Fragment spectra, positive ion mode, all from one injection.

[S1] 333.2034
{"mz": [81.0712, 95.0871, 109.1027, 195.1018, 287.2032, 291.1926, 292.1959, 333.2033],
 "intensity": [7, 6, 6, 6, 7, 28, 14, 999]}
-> Ion formula probably C18H30NaO4+. A better scan would help confirm this. Retention time: 5.1 min.

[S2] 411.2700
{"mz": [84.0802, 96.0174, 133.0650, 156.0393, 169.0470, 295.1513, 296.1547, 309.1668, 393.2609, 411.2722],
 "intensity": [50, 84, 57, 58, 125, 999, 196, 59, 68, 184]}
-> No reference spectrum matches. Tentative formulas, best first: C18H39N2O8+ (score 0.15, explains 71%). Low-mass fragments fit 84.0802 C5H10N+. Retention time: 5.2 min.

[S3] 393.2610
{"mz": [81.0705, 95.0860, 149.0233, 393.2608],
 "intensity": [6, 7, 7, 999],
 "ion": ["C6H9+", "C7H11+", "", "precursor"]}
-> Ion C21H38NaO5+, likely [M+Na]+ of C21H38O5; structure open. A better scan would help confirm this. Retention time: 5.2 min.

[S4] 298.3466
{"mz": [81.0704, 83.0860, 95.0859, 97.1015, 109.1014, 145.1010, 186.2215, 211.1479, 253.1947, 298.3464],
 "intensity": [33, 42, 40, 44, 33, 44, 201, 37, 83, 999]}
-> Ion formula C20H44N+; adduct and structure open. Retention time: 5.3 min.

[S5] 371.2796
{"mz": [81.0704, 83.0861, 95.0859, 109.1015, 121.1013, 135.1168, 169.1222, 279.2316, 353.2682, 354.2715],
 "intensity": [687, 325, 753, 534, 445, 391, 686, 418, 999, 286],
 "ion": ["C6H9+", "C6H11+", "C7H11+", "C8H13+", "", "", "C10H17O2+", "C18H31O2+", "C21H37O4+", ""]}
-> Probably MG 18:2;O, C21H38O5, as [M+H]+. Retention time: 5.3 min.

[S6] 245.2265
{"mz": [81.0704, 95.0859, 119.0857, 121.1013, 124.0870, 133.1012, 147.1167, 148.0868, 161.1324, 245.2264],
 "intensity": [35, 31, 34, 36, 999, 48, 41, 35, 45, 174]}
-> Ion formula C18H29+; adduct and structure open. Possibly formed in the source. Some main peaks are unassigned, so the spectrum may be mixed. Retention time: 5.3 min.

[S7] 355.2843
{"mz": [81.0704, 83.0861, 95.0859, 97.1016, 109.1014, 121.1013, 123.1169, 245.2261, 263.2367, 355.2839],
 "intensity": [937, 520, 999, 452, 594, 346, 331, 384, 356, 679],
 "ion": ["C6H9+", "C6H11+", "C7H11+", "C7H13+", "C8H13+", "", "C9H15+", "C18H29+", "C18H31O+", "precursor"]}
-> Ion C21H39O4+, likely [M+H]+ of C21H38O4; structure open. Retention time: 5.3 min.

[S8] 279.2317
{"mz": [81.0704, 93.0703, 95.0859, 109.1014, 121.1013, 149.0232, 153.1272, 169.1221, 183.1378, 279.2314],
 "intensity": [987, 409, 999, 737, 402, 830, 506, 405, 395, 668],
 "ion": ["C6H9+", "C7H9+", "C7H11+", "C8H13+", "", "", "C10H17O+", "C10H17O2+", "C11H19O2+", "precursor"]}
-> Ion formula C18H31O2+; adduct and structure open. Retention time: 5.4 min.

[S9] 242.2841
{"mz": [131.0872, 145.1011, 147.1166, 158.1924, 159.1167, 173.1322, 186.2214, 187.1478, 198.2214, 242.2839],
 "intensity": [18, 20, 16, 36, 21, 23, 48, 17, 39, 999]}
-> Ion formula C16H36N+; adduct and structure open. A better scan would help confirm this. Retention time: 5.4 min.

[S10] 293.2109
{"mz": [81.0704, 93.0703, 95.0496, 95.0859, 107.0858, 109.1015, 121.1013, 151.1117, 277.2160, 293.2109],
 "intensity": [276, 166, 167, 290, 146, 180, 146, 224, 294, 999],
 "ion": ["C6H9+", "C7H9+", "C6H7O+", "C7H11+", "C8H11+", "C8H13+", "", "C10H15O+", "", "precursor"]}
-> Ion formula C18H29O3+; adduct and structure open. Class: Fatty Acyls. Retention time: 5.5 min.

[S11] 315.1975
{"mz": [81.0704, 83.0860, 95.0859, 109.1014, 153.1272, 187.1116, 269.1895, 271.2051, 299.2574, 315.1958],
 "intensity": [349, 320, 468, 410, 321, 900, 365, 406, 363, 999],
 "ion": ["C6H9+", "C6H11+", "C7H11+", "C8H13+", "C10H17O+", "C13H15O+", "C19H25O+", "C19H27O+", "", "precursor"]}
-> Ion formula probably C20H27O3+. A better scan would help confirm this. Retention time: 5.5 min.
Ranked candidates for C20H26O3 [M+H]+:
CC(C)c1ccc2c(c1)C(=O)CC1C(C)(C(=O)O)CCCC21C: 20%
CC(C)c1ccc2c(c1)C(=O)CC1C(C)(OC=O)CCCC21C: 3%
C=C(CO)c1ccc2c(c1)CCC1C(C)(C(=O)O)CCCC21C: 3%
none of these: 74%

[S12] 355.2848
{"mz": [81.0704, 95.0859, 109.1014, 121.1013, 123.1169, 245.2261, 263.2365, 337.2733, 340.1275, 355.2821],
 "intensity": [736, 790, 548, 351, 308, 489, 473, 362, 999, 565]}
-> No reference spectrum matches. No confident formula. Losses from the precursor: H2O to 337.2733. Low-mass fragments fit 123.1169 C9H15+, 109.1014 C8H13+, 95.0859 C7H11+, 81.0704 C6H9+. Retention time: 5.5 min.

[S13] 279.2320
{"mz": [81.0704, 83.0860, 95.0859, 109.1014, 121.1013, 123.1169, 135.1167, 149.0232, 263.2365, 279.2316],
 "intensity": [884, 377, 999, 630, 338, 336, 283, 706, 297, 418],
 "ion": ["C6H9+", "C6H11+", "C7H11+", "C8H13+", "", "C9H15+", "", "", "", "precursor"]}
-> Ion formula C18H31O2+; adduct and structure open. Retention time: 5.6 min.

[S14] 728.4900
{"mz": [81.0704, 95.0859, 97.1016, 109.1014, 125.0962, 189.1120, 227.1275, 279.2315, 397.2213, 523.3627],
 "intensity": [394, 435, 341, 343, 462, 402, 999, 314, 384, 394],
 "ion": ["C6H9+", "C7H11+", "C7H13+", "C8H13+", "C8H13O+", "C9H17O4+", "C12H19O4+", "C18H31O2+", "C21H33O7+", "C30H51O7+"]}
-> Ion formula probably C39H70NO11+. Retention time: 5.6 min.

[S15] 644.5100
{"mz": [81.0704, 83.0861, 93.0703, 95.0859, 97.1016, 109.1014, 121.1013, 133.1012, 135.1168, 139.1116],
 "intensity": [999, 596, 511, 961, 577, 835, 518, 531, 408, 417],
 "ion": ["C6H9+", "C6H11+", "C7H9+", "C7H11+", "C7H13+", "C8H13+", "", "", "", "C9H15O+"]}
-> Ion formula probably C36H70NO8+. Retention time: 5.6 min.

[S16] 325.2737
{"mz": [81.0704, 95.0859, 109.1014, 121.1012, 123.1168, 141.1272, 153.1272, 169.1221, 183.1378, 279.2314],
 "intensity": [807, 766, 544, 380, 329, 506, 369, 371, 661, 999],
 "ion": ["C6H9+", "C7H11+", "C8H13+", "", "C9H15+", "C9H17O+", "C10H17O+", "C10H17O2+", "C11H19O2+", "C18H31O2+"]}
-> Ion C20H37O3+, likely [M+H]+ of C20H36O3; structure open. Retention time: 5.7 min.

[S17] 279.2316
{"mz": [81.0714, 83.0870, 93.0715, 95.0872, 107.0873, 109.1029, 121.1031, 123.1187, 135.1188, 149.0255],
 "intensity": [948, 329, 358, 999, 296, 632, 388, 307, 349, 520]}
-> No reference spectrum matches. No confident formula. Retention time: 5.7 min.

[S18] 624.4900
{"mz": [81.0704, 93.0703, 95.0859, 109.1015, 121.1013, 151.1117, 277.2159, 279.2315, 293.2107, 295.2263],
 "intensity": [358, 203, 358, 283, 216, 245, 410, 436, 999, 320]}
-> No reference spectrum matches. No confident formula. Low-mass fragments fit 109.1015 C8H13+, 95.0859 C7H11+, 93.0703 C7H9+, 81.0704 C6H9+. Retention time: 5.7 min.

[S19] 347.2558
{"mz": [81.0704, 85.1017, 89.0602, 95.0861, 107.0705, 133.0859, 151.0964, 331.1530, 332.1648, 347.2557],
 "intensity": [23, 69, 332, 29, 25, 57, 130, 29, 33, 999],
 "ion": ["C6H9+", "C6H13+", "", "C7H11+", "C4H11O3+", "", "", "", "", "precursor"]}
-> A weak lead: FA 18:2;O ethyl ester, C20H36O3, [M+Na]+. This ion alone may not settle the call. Retention time: 5.7 min.

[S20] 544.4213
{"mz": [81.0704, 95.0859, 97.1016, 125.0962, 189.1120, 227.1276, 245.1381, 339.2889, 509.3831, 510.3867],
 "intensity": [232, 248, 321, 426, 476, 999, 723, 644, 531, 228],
 "ion": ["C6H9+", "C7H11+", "C7H13+", "C8H13O+", "C9H17O4+", "C12H19O4+", "C12H21O5+", "C21H39O3+", "C30H53O6+", ""]}
-> Ion formula probably C30H58NO7+. Retention time: 5.8 min.

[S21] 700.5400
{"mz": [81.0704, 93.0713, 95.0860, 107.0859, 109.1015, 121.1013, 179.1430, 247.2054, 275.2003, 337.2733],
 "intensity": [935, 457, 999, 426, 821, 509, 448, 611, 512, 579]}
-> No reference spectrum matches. No confident formula. Low-mass fragments fit 109.1015 C8H13+, 107.0859 C8H11+, 95.0860 C7H11+, 81.0704 C6H9+. Retention time: 5.8 min.

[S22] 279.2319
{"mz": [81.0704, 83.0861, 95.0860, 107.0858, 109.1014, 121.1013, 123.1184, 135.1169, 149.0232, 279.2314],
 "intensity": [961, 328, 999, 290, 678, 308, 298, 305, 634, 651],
 "ion": ["C6H9+", "C6H11+", "C7H11+", "C8H11+", "C8H13+", "", "", "", "", "precursor"]}
-> Probably FA 18:3, C18H30O2, as [M+H]+. Retention time: 5.8 min.

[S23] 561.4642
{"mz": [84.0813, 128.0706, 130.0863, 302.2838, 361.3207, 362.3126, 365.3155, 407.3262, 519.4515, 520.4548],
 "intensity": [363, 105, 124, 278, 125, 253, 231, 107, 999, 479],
 "ion": ["C5H10N+", "C6H10NO2+", "C6H12NO2+", "C21H36N+", "C23H41N2O+", "", "C22H41N2O2+", "C24H43N2O3+", "C32H59N2O3+", ""]}
-> Ion formula probably C34H61N2O4+. Retention time: 5.9 min.

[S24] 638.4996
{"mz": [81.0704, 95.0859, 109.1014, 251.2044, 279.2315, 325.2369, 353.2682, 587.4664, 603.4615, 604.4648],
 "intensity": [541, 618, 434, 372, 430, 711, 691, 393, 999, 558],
 "ion": ["C6H9+", "C7H11+", "C8H13+", "", "C18H31O2+", "C19H33O4+", "C21H37O4+", "", "C37H63O6+", ""]}
-> Ion formula probably C37H68NO7+. This ion alone may not settle the call. Retention time: 5.9 min.

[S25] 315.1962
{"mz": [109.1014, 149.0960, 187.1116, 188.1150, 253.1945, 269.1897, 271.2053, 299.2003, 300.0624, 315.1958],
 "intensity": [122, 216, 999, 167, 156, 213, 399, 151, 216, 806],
 "ion": ["C8H13+", "C10H13O+", "C13H15O+", "", "C19H25+", "C19H25O+", "C19H27O+", "", "", "precursor"]}
-> [M+H]+ of C20H26O3; probably CC(C)c1ccc2c(c1)C(=O)CC1C(C)(C(=O)O)CCCC21C or a near isomer. Retention time: 6.0 min.
Ranked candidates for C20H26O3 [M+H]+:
CC(C)c1ccc2c(c1)C(=O)CC1C(C)(C(=O)O)CCCC21C: 26%
12-Oxograndiflorenic acid, C=C1CC23CCC4C(C)(C(=O)O)CCCC4(C)C2=CC(=O)C1C3: 4%
CC(C)c1ccc2c(c1)C(=O)CC1C(C)(OC=O)CCCC21C: 4%
CC(C)c1ccc2c(c1)C(=O)CC1(C)C(C(=O)O)CCCC21C: 3%
none of these: 63%

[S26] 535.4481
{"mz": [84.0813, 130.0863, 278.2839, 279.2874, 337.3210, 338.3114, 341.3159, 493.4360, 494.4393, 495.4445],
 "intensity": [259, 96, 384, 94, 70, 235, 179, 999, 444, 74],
 "ion": ["C5H10N+", "C6H12NO2+", "C19H36N+", "", "C21H41N2O+", "", "C20H41N2O2+", "C30H57N2O3+", "", ""]}
-> Ion formula probably C32H59N2O4+. Retention time: 6.0 min.

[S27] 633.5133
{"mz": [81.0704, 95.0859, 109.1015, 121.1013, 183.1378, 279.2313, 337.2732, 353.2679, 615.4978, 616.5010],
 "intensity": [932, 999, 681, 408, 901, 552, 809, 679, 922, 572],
 "ion": ["C6H9+", "C7H11+", "C8H13+", "", "C11H19O2+", "C18H31O2+", "C21H37O3+", "C21H37O4+", "C39H67O5+", ""]}
-> Tentatively CCCCCC=CCC=CCCCCCCCC(=O)OCC(COO)OC(=O)CCCCCCCC=CCC=CCCCCC or a related isomer (C39H68O6, [M+H]+). Retention time: 6.0 min.

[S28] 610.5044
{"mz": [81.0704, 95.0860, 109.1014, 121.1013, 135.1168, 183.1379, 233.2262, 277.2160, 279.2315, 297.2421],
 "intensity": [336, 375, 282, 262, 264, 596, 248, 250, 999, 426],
 "ion": ["C6H9+", "C7H11+", "C8H13+", "", "", "C11H19O2+", "C17H29+", "C18H29O2+", "C18H31O2+", "C18H33O3+"]}
-> Ion formula probably C36H68NO6+. Retention time: 6.1 min.

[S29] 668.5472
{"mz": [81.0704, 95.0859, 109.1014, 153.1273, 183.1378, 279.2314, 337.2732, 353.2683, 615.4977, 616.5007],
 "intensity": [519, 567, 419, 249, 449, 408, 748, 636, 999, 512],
 "ion": ["C6H9+", "C7H11+", "C8H13+", "C10H17O+", "C11H19O2+", "C18H31O2+", "C21H37O3+", "C21H37O4+", "C39H67O5+", ""]}
-> Ion formula probably C39H74NO7+. Retention time: 6.1 min.

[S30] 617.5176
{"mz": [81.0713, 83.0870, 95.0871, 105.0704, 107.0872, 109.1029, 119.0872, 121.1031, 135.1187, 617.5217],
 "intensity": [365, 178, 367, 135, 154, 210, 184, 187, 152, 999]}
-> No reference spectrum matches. No confident formula. Low-mass fragments fit 105.0704 C8H9+. Retention time: 6.1 min.

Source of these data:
Organism listed for the study: Homo sapiens
MS platform: Q Exactive
Preparation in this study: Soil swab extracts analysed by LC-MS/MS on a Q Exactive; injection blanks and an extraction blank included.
Material: soil beneath corpse left hip
Treatment: corpse decomposition
Setting: pine forest
Health: post rupture
Time: 14 days since placement
Title: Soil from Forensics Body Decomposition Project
